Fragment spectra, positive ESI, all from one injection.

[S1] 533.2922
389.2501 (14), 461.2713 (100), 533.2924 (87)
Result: Tentative composition C24H46NaO11+. A better scan would help confirm this. RT = 17.2 min.
Annotated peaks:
  389.2501 C18H38NaO7+ loss of C6H8O4
  533.2924 C24H46NaO11+ (precursor)

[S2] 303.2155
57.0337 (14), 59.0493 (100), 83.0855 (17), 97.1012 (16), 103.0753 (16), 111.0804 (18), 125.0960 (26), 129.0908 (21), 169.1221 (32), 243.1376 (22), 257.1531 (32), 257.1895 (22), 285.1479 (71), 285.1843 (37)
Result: Tentative composition C16H31O5+. The call may need more than this one scan. RT = 17.1 min.
Annotated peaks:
  57.0337 C3H5O+
  59.0493 C3H7O+
  83.0855 C6H11+
  97.1012 C7H13+
  103.0753 C5H11O2+
  111.0804 C7H11O+ loss of C9H20O4
  125.0960 C8H13O+ loss of C8H18O4
  129.0908 C7H13O2+ loss of C9H18O3
  169.1221 C10H17O2+ loss of C6H14O3

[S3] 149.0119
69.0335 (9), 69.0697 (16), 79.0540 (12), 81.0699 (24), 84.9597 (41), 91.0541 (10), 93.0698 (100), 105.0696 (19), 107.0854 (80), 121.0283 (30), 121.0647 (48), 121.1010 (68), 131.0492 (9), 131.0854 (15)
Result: Formula: undetermined. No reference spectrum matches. RT = 17.0 min

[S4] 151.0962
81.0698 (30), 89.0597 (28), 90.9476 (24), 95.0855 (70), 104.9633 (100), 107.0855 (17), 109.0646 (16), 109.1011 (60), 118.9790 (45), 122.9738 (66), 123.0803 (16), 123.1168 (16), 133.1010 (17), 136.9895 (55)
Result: C6H15O4+; most likely C6H14O4 as [M+H]+. No structure assigned. Much of the strong signal is not assigned to this ion. RT = 17.1 min

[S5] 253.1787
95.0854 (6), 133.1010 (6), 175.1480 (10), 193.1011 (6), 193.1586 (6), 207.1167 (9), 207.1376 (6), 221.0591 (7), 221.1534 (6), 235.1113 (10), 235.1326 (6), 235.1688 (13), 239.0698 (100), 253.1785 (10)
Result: Tentative composition C15H25O3+. A better scan would help confirm this. RT = 17.3 min

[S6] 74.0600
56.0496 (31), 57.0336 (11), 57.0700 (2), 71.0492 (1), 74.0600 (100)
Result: Tentative composition C3H8NO+. RT = 17.1 min.
Chance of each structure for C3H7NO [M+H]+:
  0.15 2-aminoprop-2-en-1-ol, C=C(N)CO
  0.11 N-Methylacetamide, CNC(C)=O
  0.09 Propanamide, CCC(N)=O
  0.08 3-aminoprop-2-en-1-ol, NC=CCO
  0.07 Aminoacetone, CC(=O)CN
  0.50 something else
Annotated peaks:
  56.0496 C3H6N+ loss of H2O
  57.0336 C3H5O+ loss of NH3
  74.0600 C3H8NO+ (precursor)

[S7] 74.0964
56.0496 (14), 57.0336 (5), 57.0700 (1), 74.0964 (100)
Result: Tentative composition C4H12N+. RT = 17.1 min

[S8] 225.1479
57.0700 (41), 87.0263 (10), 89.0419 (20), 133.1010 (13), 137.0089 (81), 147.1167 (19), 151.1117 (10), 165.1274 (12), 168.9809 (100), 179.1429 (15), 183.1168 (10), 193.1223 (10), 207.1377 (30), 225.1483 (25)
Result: Tentative composition C13H21O3+. RT = 16.9 min

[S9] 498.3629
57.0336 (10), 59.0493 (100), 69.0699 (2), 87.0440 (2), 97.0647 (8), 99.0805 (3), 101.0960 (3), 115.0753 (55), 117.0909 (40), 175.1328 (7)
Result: C24H52NO9+; most likely C24H48O9 as [M+NH4]+. No structure assigned. Likely class: Organooxygen compounds. RT = 17.2 min.
Annotated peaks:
  57.0336 C3H5O+
  59.0493 C3H7O+
  97.0647 C6H9O+
  115.0753 C6H11O2+
  117.0909 C6H13O2+
  175.1328 C9H19O3+

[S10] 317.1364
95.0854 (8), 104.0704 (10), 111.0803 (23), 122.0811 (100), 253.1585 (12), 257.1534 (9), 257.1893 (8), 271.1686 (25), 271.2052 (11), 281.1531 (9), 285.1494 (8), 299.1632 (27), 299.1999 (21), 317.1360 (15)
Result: Tentative composition C16H22NaO5+. Another ion of the same compound would help confirm this. RT = 17.3 min

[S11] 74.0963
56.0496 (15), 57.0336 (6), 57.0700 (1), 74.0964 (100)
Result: Tentative composition C4H12N+. RT = 16.9 min

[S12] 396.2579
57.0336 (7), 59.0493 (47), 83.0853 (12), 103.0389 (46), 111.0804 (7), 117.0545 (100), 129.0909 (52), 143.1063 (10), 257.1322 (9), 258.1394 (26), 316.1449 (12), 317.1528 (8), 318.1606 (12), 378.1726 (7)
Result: Tentative composition C18H38NO8+. The call may need more than this one scan. RT = 17.2 min.
Annotated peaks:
  57.0336 C3H5O+
  59.0493 C3H7O+
  83.0853 C6H11+
  103.0389 C4H7O3+
  111.0804 C7H11O+
  117.0545 C5H9O3+
  129.0909 C7H13O2+
  143.1063 C8H15O2+

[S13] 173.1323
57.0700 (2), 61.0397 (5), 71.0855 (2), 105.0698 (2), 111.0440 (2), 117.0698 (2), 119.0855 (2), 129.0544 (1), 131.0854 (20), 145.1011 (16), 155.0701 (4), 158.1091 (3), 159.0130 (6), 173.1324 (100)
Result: Tentative composition C13H17+. RT = 17.2 min.
Chance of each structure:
  0.09 1,1,6-Trimethyl-1,2-dihydronaphthalene, Cc1ccc2c(c1)C=CCC2(C)C as [M+H]+
  0.04 4,6,7-trimethyl-1,2,3,4-tetrahydronaphthalen-1-ol, Cc1cc2c(cc1C)C(O)CCC2C as [M+H-H2O]+
  0.87 something else
Annotated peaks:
  57.0700 C4H9+ loss of C9H8
  71.0855 C5H11+ loss of C8H6
  105.0698 C8H9+ loss of C5H8
  117.0698 C9H9+ loss of C4H8
  119.0855 C9H11+ loss of C4H6
  131.0854 C10H11+ loss of C3H6
  145.1011 C11H13+ loss of C2H4
  158.1091 C12H14+•
  173.1324 C13H17+ (precursor)

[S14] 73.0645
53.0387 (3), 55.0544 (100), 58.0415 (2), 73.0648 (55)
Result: C4H9O+; most likely C4H8O as [M+H]+. No structure assigned. RT = 17.0 min.
Chance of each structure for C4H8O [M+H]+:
  0.47 Butanone, CCC(C)=O
  0.11 2-methylpropanal, CC(C)C=O
  0.42 something else
Annotated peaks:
  55.0544 C4H7+ loss of H2O
  73.0648 C4H9O+ (precursor)

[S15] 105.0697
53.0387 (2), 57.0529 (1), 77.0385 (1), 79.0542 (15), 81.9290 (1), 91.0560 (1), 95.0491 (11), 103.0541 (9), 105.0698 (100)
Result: Ion formula C8H9+; adduct and structure open. RT = 17.2 min

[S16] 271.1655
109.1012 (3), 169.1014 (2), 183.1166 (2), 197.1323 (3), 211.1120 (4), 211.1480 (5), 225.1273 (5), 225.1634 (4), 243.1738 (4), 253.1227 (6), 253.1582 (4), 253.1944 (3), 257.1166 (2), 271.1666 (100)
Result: Tentative composition C16H24NaO2+. Another ion of the same compound would help confirm this. RT = 17.1 min.
Annotated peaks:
  109.1012 C8H13+ loss of C8H11NaO2
  169.1014 C13H13+ loss of C3H11NaO2
  183.1166 C14H15+ loss of C2H9NaO2
  197.1323 C15H17+ loss of CH7NaO2
  211.1480 C16H19+ loss of H5NaO2
  271.1666 C16H24NaO2+ (precursor)

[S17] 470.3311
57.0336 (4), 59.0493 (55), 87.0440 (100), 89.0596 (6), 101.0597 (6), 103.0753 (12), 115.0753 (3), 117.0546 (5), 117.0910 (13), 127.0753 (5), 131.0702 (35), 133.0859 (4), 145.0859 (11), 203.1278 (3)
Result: C22H48NO9+; most likely C22H44O9 as [M+NH4]+. No structure assigned. RT = 17.0 min.
Annotated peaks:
  57.0336 C3H5O+
  59.0493 C3H7O+
  87.0440 C4H7O2+
  89.0596 C4H9O2+
  101.0597 C5H9O2+
  103.0753 C5H11O2+
  117.0546 C5H9O3+
  117.0910 C6H13O2+
  127.0753 C7H11O2+
  131.0702 C6H11O3+
  145.0859 C7H13O3+

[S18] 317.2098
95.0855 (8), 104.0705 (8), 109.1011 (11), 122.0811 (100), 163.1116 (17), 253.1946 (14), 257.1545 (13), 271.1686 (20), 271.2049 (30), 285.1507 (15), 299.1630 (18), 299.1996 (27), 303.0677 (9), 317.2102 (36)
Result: Tentative composition C20H29O3+. RT = 17.1 min

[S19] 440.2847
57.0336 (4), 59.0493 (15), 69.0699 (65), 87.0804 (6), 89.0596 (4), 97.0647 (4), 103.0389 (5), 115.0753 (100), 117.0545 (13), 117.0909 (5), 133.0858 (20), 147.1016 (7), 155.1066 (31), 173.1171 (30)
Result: Tentative composition C20H42NO9+. RT = 17.2 min.
Annotated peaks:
  59.0493 C3H7O+
  69.0699 C5H9+
  87.0804 C5H11O+
  89.0596 C4H9O2+
  97.0647 C6H9O+
  103.0389 C4H7O3+
  115.0753 C6H11O2+
  117.0545 C5H9O3+
  117.0909 C6H13O2+
  133.0858 C6H13O3+
  147.1016 C7H15O3+
  155.1066 C9H15O2+
  173.1171 C9H17O3+

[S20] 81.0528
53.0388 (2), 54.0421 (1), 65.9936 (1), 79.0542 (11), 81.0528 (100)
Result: Tentative composition C5H6N+. What was isolated is the M+1 isotope of that ion. RT = 17.0 min

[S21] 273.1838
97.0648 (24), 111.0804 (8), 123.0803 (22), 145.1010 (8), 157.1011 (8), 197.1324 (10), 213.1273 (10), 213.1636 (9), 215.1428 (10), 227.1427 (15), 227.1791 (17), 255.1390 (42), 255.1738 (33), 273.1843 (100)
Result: Tentative composition C18H25O2+. RT = 17.0 min.
Annotated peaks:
  97.0648 C6H9O+ loss of C12H16O
  111.0804 C7H11O+ loss of C11H14O
  123.0803 C8H11O+ loss of C10H14O
  145.1010 C11H13+ loss of C7H12O2
  157.1011 C12H13+ loss of C6H12O2
  197.1324 C15H17+ loss of C3H8O2
  213.1273 C15H17O+ loss of C3H8O
  213.1636 C16H21+ loss of C2H4O2
  215.1428 C15H19O+ loss of C3H6O
  227.1427 C16H19O+ loss of C2H6O
  227.1791 C17H23+ loss of CH2O2
  255.1738 C18H23O+ loss of H2O
  273.1843 C18H25O2+ (precursor)

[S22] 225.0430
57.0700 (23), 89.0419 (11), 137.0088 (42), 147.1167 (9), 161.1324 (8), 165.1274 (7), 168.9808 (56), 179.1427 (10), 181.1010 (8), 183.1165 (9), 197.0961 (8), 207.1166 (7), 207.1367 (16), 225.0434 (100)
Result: Tentative composition C8H17OS3+. RT = 17.0 min.
Chance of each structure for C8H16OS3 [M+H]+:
  0.07 CC1(C)CS(=O)CC(C)(C)SS1 (in silico)
  0.05 Foetisulfide A, CCC(C)SSCC=C[S+](C)[O-]
  0.88 something else
Annotated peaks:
  57.0700 C4H9+ loss of C4H8OS3
  89.0419 C4H9S+ loss of C4H8OS2
  137.0088 C4H9OS2+ loss of C4H8S
  168.9808 C4H9OS3+ loss of C4H8
  225.0434 C8H17OS3+ (precursor)

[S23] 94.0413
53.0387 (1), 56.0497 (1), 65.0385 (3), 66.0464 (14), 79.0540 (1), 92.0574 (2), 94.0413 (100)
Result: Losses from the precursor: CO to 66.0464. Low-mass fragments fit 65.0385 C5H5+, 53.0387 C4H5+. Formula: undetermined. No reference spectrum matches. RT = 17.2 min

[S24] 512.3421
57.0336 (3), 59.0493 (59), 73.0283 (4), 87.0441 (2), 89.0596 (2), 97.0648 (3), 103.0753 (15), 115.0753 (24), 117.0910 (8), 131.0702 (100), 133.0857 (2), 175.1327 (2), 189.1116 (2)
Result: Tentative composition C24H50NO10+. RT = 17.1 min.
Annotated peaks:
  59.0493 C3H7O+
  103.0753 C5H11O2+
  115.0753 C6H11O2+
  117.0910 C6H13O2+
  131.0702 C6H11O3+

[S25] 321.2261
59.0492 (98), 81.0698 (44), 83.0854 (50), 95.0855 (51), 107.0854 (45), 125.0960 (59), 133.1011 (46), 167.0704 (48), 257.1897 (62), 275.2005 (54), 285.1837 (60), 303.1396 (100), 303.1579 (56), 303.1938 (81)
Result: Tentative composition C16H33O6+. The call may need more than this one scan. RT = 17.1 min.
Annotated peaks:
  59.0492 C3H7O+
  81.0698 C6H9+
  83.0854 C6H11+
  95.0855 C7H11+
  107.0854 C8H11+
  125.0960 C8H13O+ loss of C8H20O5
  133.1011 C10H13+ loss of C6H20O6
  167.0704 C9H11O3+ loss of C7H22O3

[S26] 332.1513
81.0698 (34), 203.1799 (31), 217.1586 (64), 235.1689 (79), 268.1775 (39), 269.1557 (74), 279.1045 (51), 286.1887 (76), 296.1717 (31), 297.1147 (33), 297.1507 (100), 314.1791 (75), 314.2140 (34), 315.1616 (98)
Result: Tentative composition C15H26NO5S+. A better scan would help confirm this. RT = 17.0 min

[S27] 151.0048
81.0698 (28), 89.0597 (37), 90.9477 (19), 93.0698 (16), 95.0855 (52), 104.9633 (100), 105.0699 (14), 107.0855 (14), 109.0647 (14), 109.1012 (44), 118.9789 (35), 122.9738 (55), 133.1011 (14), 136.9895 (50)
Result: Reads as inorganic or metal-containing ion. RT = 17.2 min

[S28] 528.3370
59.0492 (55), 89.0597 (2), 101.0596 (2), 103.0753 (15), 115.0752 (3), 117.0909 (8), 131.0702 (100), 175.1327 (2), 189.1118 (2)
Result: C24H50NO11+; most likely C24H46O11 as [M+NH4]+. No structure assigned. RT = 17.2 min.
Annotated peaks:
  59.0492 C3H7O+
  103.0753 C5H11O2+
  117.0909 C6H13O2+
  131.0702 C6H11O3+

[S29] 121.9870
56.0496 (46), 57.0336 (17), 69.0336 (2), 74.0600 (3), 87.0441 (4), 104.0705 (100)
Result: Formula: undetermined. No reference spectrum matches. RT = 17.2 min

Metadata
MS platform: Q Exactive HF
Method: LC-HRMS Q Exactive HF, positive mode
Setting: river, Luxembourg monitoring
Extract: solid-phase extraction (HLB disk), acetonitrile/water 10:90
Material: river surface water
Study: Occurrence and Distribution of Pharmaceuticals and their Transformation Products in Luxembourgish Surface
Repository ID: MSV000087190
